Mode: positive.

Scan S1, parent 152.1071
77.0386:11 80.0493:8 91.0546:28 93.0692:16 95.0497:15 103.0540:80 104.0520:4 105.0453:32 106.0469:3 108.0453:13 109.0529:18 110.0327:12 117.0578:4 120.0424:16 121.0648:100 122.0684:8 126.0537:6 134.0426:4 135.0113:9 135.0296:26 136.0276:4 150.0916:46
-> [M+H]+ of C9H13NO; best candidate, uncertain: N-Methyltyramine, CNCCc1ccc(O)cc1. RT = 26 s.
Candidates for C9H13NO [M+H]+, with the chance of each: 0.59 N-Methyltyramine, CNCCc1ccc(O)cc1; 0.41 none of these
Peak assignments: 77.0386 = C6H5+ (loss of C3H9NO); 80.0493 = C5H6N+ (loss of C4H8O); 91.0546 = C7H7+ (loss of C2H7NO); 93.0692 = C7H9+ (loss of C2H5NO); 95.0497 = C6H7O+ (loss of C3H7N); 103.0540 = C8H7+ (loss of CH7NO); 109.0529 = C6H7NO+•; 121.0648 = C8H9O+ (loss of CH5N)

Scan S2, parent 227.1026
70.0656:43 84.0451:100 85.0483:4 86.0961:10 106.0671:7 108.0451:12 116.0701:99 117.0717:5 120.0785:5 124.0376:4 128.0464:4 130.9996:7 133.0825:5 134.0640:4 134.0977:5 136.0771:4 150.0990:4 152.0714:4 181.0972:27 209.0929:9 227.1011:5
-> Composition C10H15N2O4+; not identified further. Class: Carboxylic acids and derivatives. This scan alone may not settle the call. RT = 35 s.
Peak assignments: 70.0656 = C4H8N+ (loss of C6H7NO4); 84.0451 = C4H6NO+ (loss of C6H9NO3); 86.0961 = C5H12N+ (loss of C5H3NO4); 108.0451 = C6H6NO+ (loss of C4H9NO3); 116.0701 = C5H10NO2+ (loss of C5H5NO2); 181.0972 = C9H13N2O2+ (loss of CH2O2); 227.1011 = precursor

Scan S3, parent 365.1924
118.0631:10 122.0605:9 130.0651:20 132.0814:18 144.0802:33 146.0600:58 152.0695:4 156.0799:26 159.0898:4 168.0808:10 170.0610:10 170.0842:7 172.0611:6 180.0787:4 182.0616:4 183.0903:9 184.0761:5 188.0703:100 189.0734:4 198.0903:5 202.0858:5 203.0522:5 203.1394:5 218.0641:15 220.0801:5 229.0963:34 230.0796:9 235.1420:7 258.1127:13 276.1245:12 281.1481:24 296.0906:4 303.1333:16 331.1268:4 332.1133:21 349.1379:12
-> Likely formula C15H28N2O8 ([M+H]+, ion C15H29N2O8+). This scan alone may not settle the call. RT = 41 s.
Candidates for C15H28N2O8 [M+H]+, with the chance of each: 0.07 CC(C)CC(NC(=O)C(C)NCC(=O)C(O)C(O)C(O)CO)C(=O)O (in silico); 0.03 CC(C)CC(NC(=O)C(C)NC(C=O)C(O)C(O)C(O)CO)C(=O)O (in silico); 0.90 none of these
Peak assignments: 122.0605 = C7H8NO+; 130.0651 = C9H8N+; 132.0814 = C9H10N+; 144.0802 = C10H10N+; 146.0600 = C9H8NO+; 152.0695 = C8H10NO2+; 156.0799 = C11H10N+; 168.0808 = C12H10N+ (loss of C3H19NO8); 183.0903 = C12H11N2+ (loss of C3H18O8); 184.0761 = C12H10NO+ (loss of C3H19NO7); 188.0703 = C11H10NO2+ (loss of C4H19NO6); 198.0903 = C13H12NO+ (loss of C2H17NO7); 202.0858 = C12H12NO2+ (loss of C3H17NO6); 203.1394 = C9H19N2O3+ (loss of C6H10O5); 220.0801 = C8H14NO6+ (loss of C7H15NO2); 281.1481 = C14H21N2O4+ (loss of CH8O4)

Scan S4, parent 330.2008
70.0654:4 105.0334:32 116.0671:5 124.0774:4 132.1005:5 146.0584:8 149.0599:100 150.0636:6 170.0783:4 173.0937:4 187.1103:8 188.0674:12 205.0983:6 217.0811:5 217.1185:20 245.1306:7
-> Likely formula C15H27N3O5 ([M+H]+, ion C15H28N3O5+). This scan alone may not settle the call. RT = 59 s.
Candidates for C15H27N3O5 [M+H]+, with the chance of each: 0.14 Ile-Pro-Thr, CCC(C)C(N)C(=O)N1CCCC1C(=O)NC(C(=O)O)C(C)O; 0.03 Leu-Pro-Thr, CC(C)CC(N)C(=O)N1CCCC1C(=O)NC(C(=O)O)C(C)O; 0.83 none of these
Peak assignments: 70.0654 = C4H8N+; 105.0334 = C7H5O+; 149.0599 = C9H9O2+ (loss of C6H19N3O3); 217.0811 = C8H13N2O5+ (loss of C7H15N); 217.1185 = C9H17N2O4+ (loss of C6H11NO)

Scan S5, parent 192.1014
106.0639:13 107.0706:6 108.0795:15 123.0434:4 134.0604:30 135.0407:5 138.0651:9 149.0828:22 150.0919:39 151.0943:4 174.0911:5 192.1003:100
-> Composition C11H14NO2+; not identified further. This scan alone may not settle the call. RT = 160 s.
Peak assignments: 106.0639 = C7H8N+ (loss of C4H6O2); 123.0434 = C7H7O2+ (loss of C4H7N); 134.0604 = C8H8NO+ (loss of C3H6O); 149.0828 = C9H11NO+•; 150.0919 = C9H12NO+ (loss of C2H2O); 174.0911 = C11H12NO+ (loss of H2O); 192.1003 = precursor

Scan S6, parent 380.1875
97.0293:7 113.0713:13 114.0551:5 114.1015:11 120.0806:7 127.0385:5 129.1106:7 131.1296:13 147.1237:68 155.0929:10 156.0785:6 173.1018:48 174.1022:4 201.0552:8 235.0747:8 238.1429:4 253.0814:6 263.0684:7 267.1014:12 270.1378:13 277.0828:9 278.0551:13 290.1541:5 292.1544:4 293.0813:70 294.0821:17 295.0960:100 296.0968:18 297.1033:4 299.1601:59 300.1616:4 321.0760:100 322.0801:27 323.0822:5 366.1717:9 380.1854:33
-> Low-mass fragments fit 147.1237 C5H15N4O+, 131.1296 C5H15N4+, 120.0806 C8H10N+, 113.0713 C5H9N2O+. No confident formula. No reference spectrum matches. RT = 186 s

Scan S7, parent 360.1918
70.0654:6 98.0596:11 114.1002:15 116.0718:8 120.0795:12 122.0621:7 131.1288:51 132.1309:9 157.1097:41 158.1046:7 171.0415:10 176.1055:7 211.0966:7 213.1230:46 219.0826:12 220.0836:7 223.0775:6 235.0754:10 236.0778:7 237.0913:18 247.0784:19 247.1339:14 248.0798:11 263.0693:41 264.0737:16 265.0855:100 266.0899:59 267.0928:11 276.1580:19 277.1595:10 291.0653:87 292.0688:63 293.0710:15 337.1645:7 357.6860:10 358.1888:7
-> Composition C19H26N3O4+; not identified further. This scan alone may not settle the call. Much of the strong signal is not assigned to this ion. RT = 187 s

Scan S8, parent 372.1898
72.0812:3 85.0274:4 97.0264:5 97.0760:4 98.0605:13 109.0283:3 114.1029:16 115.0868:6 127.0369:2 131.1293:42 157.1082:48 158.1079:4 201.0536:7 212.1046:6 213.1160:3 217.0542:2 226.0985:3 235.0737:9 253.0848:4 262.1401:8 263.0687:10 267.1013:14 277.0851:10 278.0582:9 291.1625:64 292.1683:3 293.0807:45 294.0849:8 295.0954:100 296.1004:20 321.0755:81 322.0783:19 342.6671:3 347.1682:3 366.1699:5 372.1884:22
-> Composition C18H27N3NaO4+; not identified further. This ion alone may not settle the call. Much of the strong signal is not assigned to this ion. RT = 189 s

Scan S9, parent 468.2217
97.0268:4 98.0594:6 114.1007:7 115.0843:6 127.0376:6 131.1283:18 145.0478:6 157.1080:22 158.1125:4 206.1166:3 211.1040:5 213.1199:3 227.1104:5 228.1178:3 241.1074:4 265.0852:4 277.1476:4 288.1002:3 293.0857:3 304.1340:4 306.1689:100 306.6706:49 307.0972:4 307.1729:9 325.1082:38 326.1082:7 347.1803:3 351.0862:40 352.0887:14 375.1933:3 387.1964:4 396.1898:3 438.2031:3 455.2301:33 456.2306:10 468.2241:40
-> Precursor loses C6H10O5 to 306.1689. Low-mass fragments fit 157.1080 C6H13N4O+, 131.1283 C5H15N4+. No confident formula. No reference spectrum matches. RT = 195 s

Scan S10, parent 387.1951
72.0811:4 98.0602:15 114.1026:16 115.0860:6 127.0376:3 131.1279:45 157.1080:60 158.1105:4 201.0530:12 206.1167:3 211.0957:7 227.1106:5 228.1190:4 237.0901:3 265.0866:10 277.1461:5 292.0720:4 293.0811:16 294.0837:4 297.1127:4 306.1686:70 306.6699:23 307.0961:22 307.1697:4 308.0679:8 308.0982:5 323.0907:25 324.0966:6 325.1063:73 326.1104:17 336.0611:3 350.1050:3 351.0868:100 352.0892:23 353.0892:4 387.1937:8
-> Low-mass fragments fit 157.1080 C6H13N4O+, 115.0860 C5H11N2O+, 98.0602 C5H8NO+. No confident formula. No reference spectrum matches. RT = 195 s

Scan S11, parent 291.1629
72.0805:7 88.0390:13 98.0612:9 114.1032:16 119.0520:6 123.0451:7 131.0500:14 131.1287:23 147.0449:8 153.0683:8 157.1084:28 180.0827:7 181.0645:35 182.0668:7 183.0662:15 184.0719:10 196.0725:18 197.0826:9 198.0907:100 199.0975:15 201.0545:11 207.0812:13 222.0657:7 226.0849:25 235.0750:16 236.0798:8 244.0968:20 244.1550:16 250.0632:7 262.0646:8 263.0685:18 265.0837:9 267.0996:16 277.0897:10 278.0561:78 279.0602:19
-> Low-mass fragments fit 131.1287 C5H15N4+, 88.0390 C3H6NO2+, 72.0805 C4H10N+. No confident formula. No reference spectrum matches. RT = 199 s

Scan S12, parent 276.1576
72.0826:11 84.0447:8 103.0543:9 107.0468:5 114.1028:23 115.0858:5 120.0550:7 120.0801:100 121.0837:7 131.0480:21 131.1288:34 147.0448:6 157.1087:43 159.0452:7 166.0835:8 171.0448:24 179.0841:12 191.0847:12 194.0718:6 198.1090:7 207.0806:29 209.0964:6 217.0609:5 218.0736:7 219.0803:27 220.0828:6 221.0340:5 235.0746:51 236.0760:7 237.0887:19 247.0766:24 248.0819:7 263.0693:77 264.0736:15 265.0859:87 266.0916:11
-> Low-mass fragments fit 131.1288 C5H15N4+, 120.0801 C8H10N+, 115.0858 C5H11N2O+, 103.0543 C8H7+, 84.0447 C4H6NO+. No confident formula. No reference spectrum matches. RT = 200 s

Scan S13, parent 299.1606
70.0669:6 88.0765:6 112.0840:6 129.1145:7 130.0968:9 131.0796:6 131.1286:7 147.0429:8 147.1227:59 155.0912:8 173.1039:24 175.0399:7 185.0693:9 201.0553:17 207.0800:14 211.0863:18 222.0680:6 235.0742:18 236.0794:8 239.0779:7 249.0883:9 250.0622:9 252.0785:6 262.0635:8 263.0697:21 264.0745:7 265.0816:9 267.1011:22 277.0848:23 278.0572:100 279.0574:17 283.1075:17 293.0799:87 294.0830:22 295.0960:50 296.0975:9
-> Low-mass fragments fit 131.1286 C5H15N4+, 130.0968 C5H12N3O+. No confident formula. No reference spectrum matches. RT = 205 s

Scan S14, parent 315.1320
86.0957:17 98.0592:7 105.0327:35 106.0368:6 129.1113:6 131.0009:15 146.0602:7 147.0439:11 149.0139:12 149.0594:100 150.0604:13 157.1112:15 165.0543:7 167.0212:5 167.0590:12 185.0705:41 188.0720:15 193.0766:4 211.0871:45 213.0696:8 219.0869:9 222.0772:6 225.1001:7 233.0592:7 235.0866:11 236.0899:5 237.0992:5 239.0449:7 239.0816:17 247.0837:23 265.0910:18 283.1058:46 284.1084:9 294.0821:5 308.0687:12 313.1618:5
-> Reads as metal adduct ion. RT = 206 s

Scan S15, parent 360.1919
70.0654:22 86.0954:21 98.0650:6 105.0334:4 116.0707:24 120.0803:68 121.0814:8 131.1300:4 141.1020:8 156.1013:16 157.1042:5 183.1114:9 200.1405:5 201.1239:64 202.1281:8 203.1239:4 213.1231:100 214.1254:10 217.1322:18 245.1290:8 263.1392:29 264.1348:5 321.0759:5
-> [M+H]+ of C19H25N3O4; probably Phe-Pro-Pro, NC(Cc1ccccc1)C(=O)N1CCCC1C(=O)N1CCCC1C(=O)O or a near isomer. RT = 211 s.
Candidates for C19H25N3O4 [M+H]+, with the chance of each: 0.77 Phe-Pro-Pro, NC(Cc1ccccc1)C(=O)N1CCCC1C(=O)N1CCCC1C(=O)O; 0.23 none of these
Peak assignments: 70.0654 = C4H8N+; 86.0954 = C5H12N+; 105.0334 = C7H5O+; 116.0707 = C5H10NO2+; 120.0803 = C8H10N+; 141.1020 = C7H13N2O+; 156.1013 = C8H14NO2+; 213.1231 = C10H17N2O3+ (loss of C9H9NO); 217.1322 = C13H17N2O+ (loss of C6H9NO3); 245.1290 = C14H17N2O2+ (loss of C5H9NO2); 263.1392 = C14H19N2O3+ (loss of C5H7NO)

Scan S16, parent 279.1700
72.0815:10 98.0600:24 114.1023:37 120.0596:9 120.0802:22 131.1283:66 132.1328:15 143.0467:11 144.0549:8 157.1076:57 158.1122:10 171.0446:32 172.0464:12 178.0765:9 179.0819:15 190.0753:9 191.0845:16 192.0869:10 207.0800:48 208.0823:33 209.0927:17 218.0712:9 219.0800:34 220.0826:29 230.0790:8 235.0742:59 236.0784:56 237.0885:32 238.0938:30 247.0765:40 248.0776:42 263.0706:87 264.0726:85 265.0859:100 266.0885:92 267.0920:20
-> Composition C15H23N2O3+; not identified further. This scan alone may not settle the call. Much of the strong signal is not assigned to this ion. RT = 211 s

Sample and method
Source given for the study: food metagenome
Mass spectrometer: maXis
Preparation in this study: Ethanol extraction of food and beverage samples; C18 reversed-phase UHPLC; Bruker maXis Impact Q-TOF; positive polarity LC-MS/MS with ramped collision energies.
Extract: ethanol
Method: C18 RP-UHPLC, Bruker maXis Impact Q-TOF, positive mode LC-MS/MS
Material: food and beverage
Data set: Global Foodomics dataset 3500
Accession: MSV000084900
